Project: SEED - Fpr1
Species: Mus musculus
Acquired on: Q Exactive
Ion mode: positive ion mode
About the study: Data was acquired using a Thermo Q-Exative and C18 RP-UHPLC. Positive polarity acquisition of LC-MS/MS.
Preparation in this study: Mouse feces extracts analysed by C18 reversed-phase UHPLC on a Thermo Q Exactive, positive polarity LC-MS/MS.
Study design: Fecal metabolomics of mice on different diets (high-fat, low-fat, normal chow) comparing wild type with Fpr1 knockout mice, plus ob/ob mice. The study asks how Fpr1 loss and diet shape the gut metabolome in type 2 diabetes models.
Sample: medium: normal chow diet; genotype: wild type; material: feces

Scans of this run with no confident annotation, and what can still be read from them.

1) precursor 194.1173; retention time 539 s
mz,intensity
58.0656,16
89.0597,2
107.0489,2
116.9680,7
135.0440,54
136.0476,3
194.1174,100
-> Tentatively (4-carboxyphenyl)methyl-trimethylazanium, C[N+](C)(C)Cc1ccc(C(=O)O)cc1 (C11H16NO2, [M]+). Estimated probability 0.57.
Possible structures for C11H16NO2 [M]+ (probability): 0.57 (4-carboxyphenyl)methyl-trimethylazanium, C[N+](C)(C)Cc1ccc(C(=O)O)cc1; 0.06 (3-carboxyphenyl)methyl-trimethylazanium, C[N+](C)(C)Cc1cccc(C(=O)O)c1; 0.37 none of these
Peaks: 58.0656: C3H8N+; 107.0489: C7H7O+; 135.0440: C8H7O2+; 194.1174: C11H16NO2+ (precursor)

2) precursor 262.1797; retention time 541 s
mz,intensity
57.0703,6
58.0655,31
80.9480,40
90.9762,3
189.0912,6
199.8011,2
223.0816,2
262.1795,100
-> Tentative composition C16H24NO2+. This scan alone may not settle the call. Estimated probability 0.89.
Possible structures for C16H25NO3 [M+H-H2O]+ (probability): 0.30 Axomadol, COc1cccc(C2(O)CC(O)CCC2CN(C)C)c1; 0.70 none of these
Peaks: 57.0703: C4H9+; 58.0655: C3H8N+; 189.0912: C12H13O2+; 262.1795: C16H24NO2+ (precursor)

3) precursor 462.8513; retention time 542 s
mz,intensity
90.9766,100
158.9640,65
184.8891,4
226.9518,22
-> Probably not a sample metabolite as such: salt cluster ion, C4H8O10Cl2Na6K+. Estimated probability 0.87.

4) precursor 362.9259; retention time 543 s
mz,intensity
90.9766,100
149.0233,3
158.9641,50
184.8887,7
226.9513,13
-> Probably not a sample metabolite as such: salt cluster ion, C5H5O10Na6+. Estimated probability 0.94.

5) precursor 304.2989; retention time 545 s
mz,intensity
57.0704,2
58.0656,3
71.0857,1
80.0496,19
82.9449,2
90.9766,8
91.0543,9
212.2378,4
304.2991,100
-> Tentatively Benzododecinium, CCCCCCCCCCCC[N+](C)(C)Cc1ccccc1 or a related isomer (C21H38N, [M]+). Estimated probability 0.52.
Possible structures for C21H38N [M]+ (probability): 0.52 Benzododecinium, CCCCCCCCCCCC[N+](C)(C)Cc1ccccc1; 0.10 Cetylpyridinium, CCCCCCCCCCCCCCCC[n+]1ccccc1; 0.38 none of these
Peaks: 57.0704: C4H9+; 58.0656: C3H8N+; 71.0857: C5H11+; 80.0496: C5H6N+; 91.0543: C7H7+; 212.2378: C14H30N+; 304.2991: C21H38N+ (precursor)

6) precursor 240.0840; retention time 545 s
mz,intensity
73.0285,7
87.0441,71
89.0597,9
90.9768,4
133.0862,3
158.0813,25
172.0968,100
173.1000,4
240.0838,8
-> Tentative composition C9H15NNaO5+. Another ion of the same compound would help confirm this. Estimated probability 0.85.
Peaks: 73.0285: C3H5O2+; 87.0441: C4H7O2+; 89.0597: C4H9O2+; 158.0813: C7H12NO3+; 172.0968: C8H14NO3+; 240.0838: C9H15NNaO5+ (precursor)

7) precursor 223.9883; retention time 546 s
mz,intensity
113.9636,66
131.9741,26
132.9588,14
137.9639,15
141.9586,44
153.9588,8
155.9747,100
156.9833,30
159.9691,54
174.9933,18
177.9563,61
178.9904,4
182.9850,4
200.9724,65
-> Likely inorganic or metal-containing ion. Estimated probability 0.80.

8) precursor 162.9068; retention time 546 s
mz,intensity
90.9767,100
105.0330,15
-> Likely inorganic or metal-containing ion. This scan alone may not settle the call. Estimated probability 0.77.

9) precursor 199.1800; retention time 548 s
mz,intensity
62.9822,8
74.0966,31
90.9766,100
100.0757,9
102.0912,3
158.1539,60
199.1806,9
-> Tentative composition C11H23N2O+. Much of the strong signal is not assigned to this ion.

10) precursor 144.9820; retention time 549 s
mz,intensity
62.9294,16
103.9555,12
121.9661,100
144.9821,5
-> Likely inorganic or metal-containing ion. Estimated probability 0.80.

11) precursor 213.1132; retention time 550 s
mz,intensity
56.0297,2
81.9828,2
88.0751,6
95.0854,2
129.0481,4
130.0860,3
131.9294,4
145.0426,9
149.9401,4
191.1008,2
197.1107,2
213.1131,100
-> Tentative composition C12H13N4+. This scan alone may not settle the call.

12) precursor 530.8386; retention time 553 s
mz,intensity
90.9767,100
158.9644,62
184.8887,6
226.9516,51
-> Probably not a sample metabolite as such: salt cluster ion, C5H9O12Cl2Na7K+. Estimated probability 0.85.

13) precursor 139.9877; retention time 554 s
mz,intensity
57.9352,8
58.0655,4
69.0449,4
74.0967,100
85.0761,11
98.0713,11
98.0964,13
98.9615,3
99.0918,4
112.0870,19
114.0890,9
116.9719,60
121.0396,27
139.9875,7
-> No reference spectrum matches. Formula: undetermined.

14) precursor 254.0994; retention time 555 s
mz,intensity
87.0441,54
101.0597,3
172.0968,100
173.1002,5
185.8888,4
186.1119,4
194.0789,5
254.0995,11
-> Tentatively 2-[acetyl(2-acetyloxyethyl)amino]ethyl acetate, CC(=O)OCCN(CCOC(C)=O)C(C)=O (C10H17NO5, [M+Na]+). Class: Carboxylic acids and derivatives. Estimated probability 0.65.
Possible structures for C10H17NO5 [M+Na]+ (probability): 0.65 2-[acetyl(2-acetyloxyethyl)amino]ethyl acetate, CC(=O)OCCN(CCOC(C)=O)C(C)=O; 0.35 none of these
Peaks: 87.0441: C4H7O2+; 172.0968: C8H14NO3+; 194.0789: C8H13NNaO3+; 254.0995: C10H17NNaO5+ (precursor)

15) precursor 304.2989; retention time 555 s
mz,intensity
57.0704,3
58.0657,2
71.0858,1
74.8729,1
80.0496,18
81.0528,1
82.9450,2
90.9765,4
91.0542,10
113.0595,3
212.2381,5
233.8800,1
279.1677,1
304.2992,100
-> Tentatively Benzododecinium, CCCCCCCCCCCC[N+](C)(C)Cc1ccccc1 or a related isomer (C21H38N, [M]+). Estimated probability 0.53.
Possible structures for C21H38N [M]+ (probability): 0.53 Benzododecinium, CCCCCCCCCCCC[N+](C)(C)Cc1ccccc1; 0.06 Cetylpyridinium, CCCCCCCCCCCCCCCC[n+]1ccccc1; 0.41 none of these
Peaks: 57.0704: C4H9+; 58.0657: C3H8N+; 71.0858: C5H11+; 80.0496: C5H6N+; 91.0542: C7H7+; 212.2381: C14H30N+; 304.2992: C21H38N+ (precursor)

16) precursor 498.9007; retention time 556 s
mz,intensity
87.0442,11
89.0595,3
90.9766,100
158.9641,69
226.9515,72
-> Probably not a sample metabolite as such: salt cluster ion, C7H3O10F6Na6+. Estimated probability 0.96.

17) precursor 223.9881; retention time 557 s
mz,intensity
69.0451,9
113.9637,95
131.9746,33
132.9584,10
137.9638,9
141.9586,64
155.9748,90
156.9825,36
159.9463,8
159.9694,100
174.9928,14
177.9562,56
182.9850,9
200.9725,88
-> Likely inorganic or metal-containing ion. Estimated probability 0.80.

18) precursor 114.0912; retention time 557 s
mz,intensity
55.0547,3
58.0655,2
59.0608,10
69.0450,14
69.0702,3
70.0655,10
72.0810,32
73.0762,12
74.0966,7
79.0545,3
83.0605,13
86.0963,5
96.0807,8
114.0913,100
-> C6H12NO+; most likely C6H11NO as [M+H]+. No structure assigned. Estimated probability 0.74.
Peaks: 55.0547: C4H7+; 58.0655: C3H8N+; 69.0702: C5H9+; 70.0655: C4H8N+; 72.0810: C4H10N+; 79.0545: C6H7+; 86.0963: C5H12N+; 96.0807: C6H10N+; 114.0913: C6H12NO+ (precursor)

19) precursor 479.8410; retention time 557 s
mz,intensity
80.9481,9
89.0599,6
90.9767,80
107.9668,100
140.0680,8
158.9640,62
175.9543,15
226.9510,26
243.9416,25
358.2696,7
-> Likely inorganic or metal-containing ion. Estimated probability 0.80.

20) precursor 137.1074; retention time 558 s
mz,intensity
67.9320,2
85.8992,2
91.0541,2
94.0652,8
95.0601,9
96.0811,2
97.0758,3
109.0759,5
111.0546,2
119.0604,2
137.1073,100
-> C8H13N2+; most likely C8H12N2 as [M+H]+. No structure assigned. Estimated probability 0.86.
Peaks: 91.0541: C7H7+; 94.0652: C6H8N+; 95.0601: C5H7N2+; 96.0811: C6H10N+; 97.0758: C5H9N2+; 109.0759: C6H9N2+; 137.1073: C8H13N2+ (precursor)

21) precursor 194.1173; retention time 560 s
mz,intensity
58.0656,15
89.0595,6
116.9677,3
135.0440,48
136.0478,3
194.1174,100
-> Tentatively (4-carboxyphenyl)methyl-trimethylazanium, C[N+](C)(C)Cc1ccc(C(=O)O)cc1 (C11H16NO2, [M]+). Estimated probability 0.56.
Possible structures for C11H16NO2 [M]+ (probability): 0.56 (4-carboxyphenyl)methyl-trimethylazanium, C[N+](C)(C)Cc1ccc(C(=O)O)cc1; 0.06 (3-carboxyphenyl)methyl-trimethylazanium, C[N+](C)(C)Cc1cccc(C(=O)O)c1; 0.38 none of these
Peaks: 58.0656: C3H8N+; 135.0440: C8H7O2+; 194.1174: C11H16NO2+ (precursor)

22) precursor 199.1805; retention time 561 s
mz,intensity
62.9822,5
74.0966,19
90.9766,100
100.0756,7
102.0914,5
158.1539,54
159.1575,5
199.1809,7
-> Tentative composition C11H23N2O+. Much of the strong signal is not assigned to this ion.

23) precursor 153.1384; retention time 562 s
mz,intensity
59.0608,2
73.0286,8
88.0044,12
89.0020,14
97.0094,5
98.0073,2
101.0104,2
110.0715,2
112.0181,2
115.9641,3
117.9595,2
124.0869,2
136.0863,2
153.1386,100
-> Tentative composition C9H17N2+. This scan alone may not settle the call.

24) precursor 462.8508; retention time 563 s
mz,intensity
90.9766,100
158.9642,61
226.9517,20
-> Probably not a sample metabolite as such: salt cluster ion, C4H8O10Cl2Na6K+. Estimated probability 0.87.

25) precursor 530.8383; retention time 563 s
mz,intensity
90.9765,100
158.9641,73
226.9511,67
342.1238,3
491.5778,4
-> Probably not a sample metabolite as such: salt cluster ion, C5H9O12Cl2Na7K+. Estimated probability 0.85.

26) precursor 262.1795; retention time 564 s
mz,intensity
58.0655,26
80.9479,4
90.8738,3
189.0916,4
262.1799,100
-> The ion is C16H24NO2+. Estimated probability 0.95.
Possible structures for C16H25NO3 [M+H-H2O]+ (probability): 0.30 Axomadol, COc1cccc(C2(O)CC(O)CCC2CN(C)C)c1; 0.70 none of these
Peaks: 58.0655: C3H8N+; 189.0916: C12H13O2+; 262.1799: C16H24NO2+ (precursor)

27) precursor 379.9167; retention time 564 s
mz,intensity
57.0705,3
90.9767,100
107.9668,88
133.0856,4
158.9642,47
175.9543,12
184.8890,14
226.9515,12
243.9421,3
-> Likely inorganic or metal-containing ion. Estimated probability 0.80.

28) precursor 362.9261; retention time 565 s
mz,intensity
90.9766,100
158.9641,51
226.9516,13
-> Probably not a sample metabolite as such: salt cluster ion, C5H5O10Na6+. Estimated probability 0.94.

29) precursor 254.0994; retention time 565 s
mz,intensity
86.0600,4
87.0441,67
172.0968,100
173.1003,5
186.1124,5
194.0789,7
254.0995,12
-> Tentatively 2-[acetyl(2-acetyloxyethyl)amino]ethyl acetate, CC(=O)OCCN(CCOC(C)=O)C(C)=O (C10H17NO5, [M+Na]+). Estimated probability 0.65.
Possible structures for C10H17NO5 [M+Na]+ (probability): 0.65 2-[acetyl(2-acetyloxyethyl)amino]ethyl acetate, CC(=O)OCCN(CCOC(C)=O)C(C)=O; 0.35 none of these
Peaks: 87.0441: C4H7O2+; 172.0968: C8H14NO3+; 186.1124: C9H16NO3+; 194.0789: C8H13NNaO3+; 254.0995: C10H17NNaO5+ (precursor)
